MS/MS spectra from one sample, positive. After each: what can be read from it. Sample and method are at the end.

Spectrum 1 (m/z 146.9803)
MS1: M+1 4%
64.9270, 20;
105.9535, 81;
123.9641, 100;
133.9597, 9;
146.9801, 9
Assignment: Likely inorganic or metal-containing ion. Eluted at 17.0 min. Energy setting: 20.

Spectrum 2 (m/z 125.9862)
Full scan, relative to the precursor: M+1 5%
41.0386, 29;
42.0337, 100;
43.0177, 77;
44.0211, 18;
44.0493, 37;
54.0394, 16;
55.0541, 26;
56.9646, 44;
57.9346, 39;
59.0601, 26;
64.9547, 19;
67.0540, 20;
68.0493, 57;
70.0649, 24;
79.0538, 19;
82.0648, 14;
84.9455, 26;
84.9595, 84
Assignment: Likely inorganic or metal-containing ion. A better scan would help confirm this. Eluted at 16.9 min. Energy setting: 35.

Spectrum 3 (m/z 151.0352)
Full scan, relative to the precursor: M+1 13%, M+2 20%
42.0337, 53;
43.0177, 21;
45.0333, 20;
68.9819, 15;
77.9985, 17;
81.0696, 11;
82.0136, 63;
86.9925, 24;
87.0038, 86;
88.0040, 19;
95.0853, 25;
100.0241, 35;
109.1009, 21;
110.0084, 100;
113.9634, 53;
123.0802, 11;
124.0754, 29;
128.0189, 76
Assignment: Probably not a sample metabolite as such: magnesium adduct ion, MgC5H7N2O2+. A better scan would help confirm this. Eluted at 16.9 min. Energy setting: 20.

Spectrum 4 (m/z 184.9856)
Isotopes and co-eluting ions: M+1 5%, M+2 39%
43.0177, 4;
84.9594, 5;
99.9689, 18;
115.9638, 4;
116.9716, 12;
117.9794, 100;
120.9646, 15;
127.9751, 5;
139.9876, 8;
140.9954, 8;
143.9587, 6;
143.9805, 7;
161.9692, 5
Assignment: Likely inorganic or metal-containing ion. Eluted at 17.0 min. Energy setting: 20.

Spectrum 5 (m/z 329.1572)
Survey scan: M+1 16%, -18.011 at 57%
80.0229, 8;
95.0464, 8 [C4H8NaO+];
97.0645, 11 [C6H9O+];
98.9838, 30;
113.0594, 7 [C6H9O2+];
123.0413, 30 [C5H8NaO2+];
123.0801, 10 [C8H11O+];
137.0569, 70 [C6H10NaO2+];
138.0647, 13;
165.0520, 7 [C7H10NaO3+];
174.9917, 9;
181.0834, 22 [C8H14NaO3+];
183.0625, 49 [C7H12NaO4+];
195.0991, 7 [C9H16NaO3+];
197.0781, 32 [C8H14NaO4+];
239.0886, 7 [C10H16NaO5+];
255.1199, 43 [C11H20NaO5+];
329.1566, 100 [precursor]
Assignment: Best ion formula, uncertain: C14H26NaO7+. Another ion of the same compound would help confirm this. Eluted at 16.9 min. Energy setting: 20.

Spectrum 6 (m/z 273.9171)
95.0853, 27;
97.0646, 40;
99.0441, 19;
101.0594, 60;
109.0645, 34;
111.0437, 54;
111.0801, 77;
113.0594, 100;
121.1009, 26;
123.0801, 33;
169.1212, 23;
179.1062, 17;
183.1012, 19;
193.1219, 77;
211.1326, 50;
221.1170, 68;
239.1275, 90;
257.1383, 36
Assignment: No formula scored well. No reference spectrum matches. Eluted at 17.0 min. Energy setting: 20.

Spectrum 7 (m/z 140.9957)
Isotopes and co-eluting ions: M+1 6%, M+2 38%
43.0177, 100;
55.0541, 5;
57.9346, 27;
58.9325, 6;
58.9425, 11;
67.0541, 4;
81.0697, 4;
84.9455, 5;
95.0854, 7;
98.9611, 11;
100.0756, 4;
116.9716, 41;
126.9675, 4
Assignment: Precursor loses H3PO4 to 43.0177. Fragments with one fitting formula: 43.0177 C2H3O+. No formula scored well. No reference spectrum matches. Eluted at 16.9 min. Energy setting: 35.

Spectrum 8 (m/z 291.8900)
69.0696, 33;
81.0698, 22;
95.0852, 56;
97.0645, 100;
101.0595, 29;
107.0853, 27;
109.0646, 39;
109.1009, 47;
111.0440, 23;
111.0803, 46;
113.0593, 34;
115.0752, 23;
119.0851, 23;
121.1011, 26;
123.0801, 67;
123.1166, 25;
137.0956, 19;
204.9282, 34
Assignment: Fragments with one fitting formula: 81.0698 C6H9+, 69.0696 C5H9+. No formula scored well. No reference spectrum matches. Eluted at 16.9 min. Energy setting: 35.

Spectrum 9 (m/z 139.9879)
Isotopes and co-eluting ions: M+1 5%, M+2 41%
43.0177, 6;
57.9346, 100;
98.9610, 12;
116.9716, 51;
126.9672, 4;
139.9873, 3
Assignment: Likely inorganic or metal-containing ion. Eluted at 17.0 min. Energy setting: 35.

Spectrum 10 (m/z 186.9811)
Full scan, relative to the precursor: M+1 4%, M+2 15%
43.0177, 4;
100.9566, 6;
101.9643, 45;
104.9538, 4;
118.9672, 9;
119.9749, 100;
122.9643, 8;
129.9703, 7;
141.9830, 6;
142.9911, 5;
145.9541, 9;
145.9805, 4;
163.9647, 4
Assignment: Likely inorganic or metal-containing ion. Eluted at 16.9 min. Energy setting: 20.

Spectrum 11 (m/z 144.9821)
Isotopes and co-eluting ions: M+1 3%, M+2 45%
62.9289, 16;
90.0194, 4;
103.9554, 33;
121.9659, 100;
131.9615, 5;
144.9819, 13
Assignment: Likely inorganic or metal-containing ion. Eluted at 17.0 min. Energy setting: 20.

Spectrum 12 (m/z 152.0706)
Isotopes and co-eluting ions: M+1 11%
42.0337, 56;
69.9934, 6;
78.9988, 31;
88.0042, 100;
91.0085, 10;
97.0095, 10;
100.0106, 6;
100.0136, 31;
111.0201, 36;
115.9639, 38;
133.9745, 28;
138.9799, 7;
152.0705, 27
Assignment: Best ion formula, uncertain: C8H10NO2+. A better scan would help confirm this. Some main peaks are unassigned, so the spectrum may be mixed. Eluted at 16.9 min. Energy setting: 20.

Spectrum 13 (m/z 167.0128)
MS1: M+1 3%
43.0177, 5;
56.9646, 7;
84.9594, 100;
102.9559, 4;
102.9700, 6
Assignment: Probably not a sample metabolite as such: calcium adduct ion, CaC5H7N2O2+. Eluted at 17.0 min. Energy setting: 35.

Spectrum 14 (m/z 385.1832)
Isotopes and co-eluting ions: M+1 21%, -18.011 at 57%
97.0645, 15 [C6H9O+];
101.0594, 12 [C5H9O2+];
123.0414, 96 [C5H8NaO2+];
123.0801, 13 [C8H11O+];
137.0570, 95 [C6H10NaO2+];
177.0885, 21 [C9H14NaO2+];
179.1045, 15 [C9H16NaO2+];
181.0832, 25 [C8H14NaO3+];
183.0625, 18 [C7H12NaO4+];
193.0831, 12 [C9H14NaO3+];
195.0991, 17 [C9H16NaO3+];
197.0781, 61 [C8H14NaO4+];
211.0940, 18 [C9H16NaO4+];
237.1095, 44 [C11H18NaO4+];
253.1044, 14 [C11H18NaO5+];
255.1201, 58 [C11H20NaO5+];
311.1466, 28 [C14H24NaO6+];
385.1829, 100 [precursor]
Assignment: Best ion formula, uncertain: C17H30NaO8+. Eluted at 16.8 min. Energy setting: 20.

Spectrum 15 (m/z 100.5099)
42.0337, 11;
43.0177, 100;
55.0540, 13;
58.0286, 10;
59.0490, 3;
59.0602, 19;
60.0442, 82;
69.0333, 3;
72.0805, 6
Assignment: No formula scored well. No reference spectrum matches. Eluted at 16.9 min. Energy setting: 35.

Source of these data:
Organism: Homo sapiens
Instrument: Thermo Orbitrap Fusion Lumos Tribrid
Method: reversed-phase positive mode
Treatment: untreated control
Health: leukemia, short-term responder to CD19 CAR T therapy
Material: CAR-T cells
Sample: outcome: Short term responders
Data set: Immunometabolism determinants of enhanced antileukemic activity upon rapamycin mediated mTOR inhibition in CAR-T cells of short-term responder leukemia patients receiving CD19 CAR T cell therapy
